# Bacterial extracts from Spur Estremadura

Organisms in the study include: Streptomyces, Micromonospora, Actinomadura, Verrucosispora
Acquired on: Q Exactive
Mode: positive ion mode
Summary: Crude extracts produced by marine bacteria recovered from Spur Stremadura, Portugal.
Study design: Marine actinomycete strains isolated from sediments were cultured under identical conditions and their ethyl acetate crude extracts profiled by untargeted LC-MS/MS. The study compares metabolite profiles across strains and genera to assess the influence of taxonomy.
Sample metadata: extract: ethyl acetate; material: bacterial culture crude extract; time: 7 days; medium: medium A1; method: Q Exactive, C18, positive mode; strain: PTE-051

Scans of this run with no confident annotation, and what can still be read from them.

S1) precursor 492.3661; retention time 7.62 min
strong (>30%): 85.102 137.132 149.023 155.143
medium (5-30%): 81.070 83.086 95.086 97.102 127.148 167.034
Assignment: By mass alone: 155.143 C10H19O+, 137.132 C10H17+, 127.148 C9H19+, 97.102 C7H13+, 95.086 C7H11+, 85.102 C6H13+, 83.086 C6H11+, 81.070 C6H9+. Formula: undetermined. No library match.

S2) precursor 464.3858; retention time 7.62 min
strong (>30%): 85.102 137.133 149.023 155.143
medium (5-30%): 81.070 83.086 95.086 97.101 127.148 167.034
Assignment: By mass alone: 137.133 C10H17+, 127.148 C9H19+, 97.101 C7H13+, 95.086 C7H11+, 85.102 C6H13+, 83.086 C6H11+, 81.070 C6H9+. Formula candidates: C25H55NO4P+ (86% of fragment height). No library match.

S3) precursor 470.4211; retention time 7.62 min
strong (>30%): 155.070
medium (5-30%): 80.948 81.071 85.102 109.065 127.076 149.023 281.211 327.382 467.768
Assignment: [M+NH4]+ of C28H52O4; a weak lead is bis(8-methylnonyl) cyclohexane-1,2-dicarboxylate, CC(C)CCCCCCCOC(=O)C1CCCCC1C(=O)OCCCCCCCC(C)C or something close to it. Class: Fatty Acyls.
Peak assignments: 81.071 C6H9+; 85.102 C6H13+; 109.065 C7H9O+; 127.076 C7H11O2+; 155.070 C8H11O3+
Possible structures for C28H52O4 [M+NH4]+ (probability): CC(C)CCCCCCCCOC(=O)C1CCCCC1C(=O)OCCCCCCC(C)C, p=0.21; bis(8-methylnonyl) cyclohexane-1,2-dicarboxylate, CC(C)CCCCCCCOC(=O)C1CCCCC1C(=O)OCCCCCCCC(C)C, p=0.11; 1-O-nonyl 2-O-undecyl cyclohexane-1,2-dicarboxylate, CCCCCCCCCCCOC(=O)C1CCCCC1C(=O)OCCCCCCCCC, p=0.05; CCCCCCCCCCCOC(=O)C1CCCCC1C(=O)OCCCCCCC(C)C, p=0.04; none of these, p=0.59

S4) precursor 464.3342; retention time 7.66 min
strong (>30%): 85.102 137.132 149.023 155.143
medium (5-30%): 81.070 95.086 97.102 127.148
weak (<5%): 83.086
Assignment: By mass alone: 137.132 C10H17+, 127.148 C9H19+, 97.102 C7H13+, 95.086 C7H11+, 85.102 C6H13+, 81.070 C6H9+. Formula: undetermined. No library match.

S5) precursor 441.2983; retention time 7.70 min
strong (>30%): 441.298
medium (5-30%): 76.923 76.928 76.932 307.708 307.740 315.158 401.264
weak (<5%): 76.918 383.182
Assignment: Ion formula probably C26H42NaO4+. A better scan would help confirm this.

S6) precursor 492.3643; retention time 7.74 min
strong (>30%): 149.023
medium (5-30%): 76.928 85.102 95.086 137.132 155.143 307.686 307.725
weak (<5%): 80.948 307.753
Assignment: By mass alone: 137.132 C10H17+, 95.086 C7H11+, 85.102 C6H13+. Formula: undetermined. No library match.

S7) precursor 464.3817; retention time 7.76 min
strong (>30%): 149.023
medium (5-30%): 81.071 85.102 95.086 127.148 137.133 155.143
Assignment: By mass alone: 137.133 C10H17+, 127.148 C9H19+, 95.086 C7H11+, 85.102 C6H13+, 81.071 C6H9+. Formula: undetermined. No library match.

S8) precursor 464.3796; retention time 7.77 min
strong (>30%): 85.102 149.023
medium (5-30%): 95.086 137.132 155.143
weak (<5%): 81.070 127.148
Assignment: By mass alone: 137.132 C10H17+, 95.086 C7H11+, 85.102 C6H13+. Formula: undetermined. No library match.

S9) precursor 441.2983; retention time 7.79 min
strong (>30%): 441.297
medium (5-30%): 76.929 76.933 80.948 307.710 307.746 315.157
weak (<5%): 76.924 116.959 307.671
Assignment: Ion formula probably C26H42NaO4+. A better scan would help confirm this.

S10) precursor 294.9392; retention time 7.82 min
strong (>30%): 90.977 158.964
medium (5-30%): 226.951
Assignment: Likely inorganic or metal-containing ion.

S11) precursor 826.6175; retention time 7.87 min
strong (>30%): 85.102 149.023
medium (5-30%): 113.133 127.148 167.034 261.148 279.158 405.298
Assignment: [2M+NH4]+ of C25H40O4; a weak lead is 2-O-(6-methylheptyl) 1-O-nonyl benzene-1,2-dicarboxylate, CCCCCCCCCOC(=O)c1ccccc1C(=O)OCCCCCC(C)C or something close to it. Class: Benzene and substituted derivatives. Another ion of the same compound would help confirm this.
Peak assignments: 85.102 C6H13+; 113.133 C8H17+; 127.148 C9H19+; 149.023 C8H5O3+; 167.034 C8H7O4+; 261.148 C16H21O3+; 279.158 C16H23O4+; 405.298 C25H41O4+

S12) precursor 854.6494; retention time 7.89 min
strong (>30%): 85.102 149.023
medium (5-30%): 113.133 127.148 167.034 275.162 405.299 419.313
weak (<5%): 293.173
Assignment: [2M+NH4]+ of C26H42O4; a weak lead is Diisononyl phthalate, CC(C)CCCCCCOC(=O)c1ccccc1C(=O)OCCCCCCC(C)C or something close to it. Another ion of the same compound would help confirm this.
Peak assignments: 85.102 C6H13+; 113.133 C8H17+; 127.148 C9H19+; 149.023 C8H5O3+; 167.034 C8H7O4+; 405.299 C25H41O4+

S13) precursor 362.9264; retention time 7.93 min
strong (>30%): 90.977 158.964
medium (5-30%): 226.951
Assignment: Likely salt cluster ion: C5H5O10Na6+.

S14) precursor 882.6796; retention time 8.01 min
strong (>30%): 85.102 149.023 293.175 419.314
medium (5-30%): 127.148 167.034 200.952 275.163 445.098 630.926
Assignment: By mass alone: 127.148 C9H19+, 85.102 C6H13+. Formula: undetermined. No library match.

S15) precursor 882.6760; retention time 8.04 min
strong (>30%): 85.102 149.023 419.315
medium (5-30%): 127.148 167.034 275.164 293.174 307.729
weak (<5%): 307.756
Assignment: By mass alone: 127.148 C9H19+, 85.102 C6H13+. Formula: undetermined. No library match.
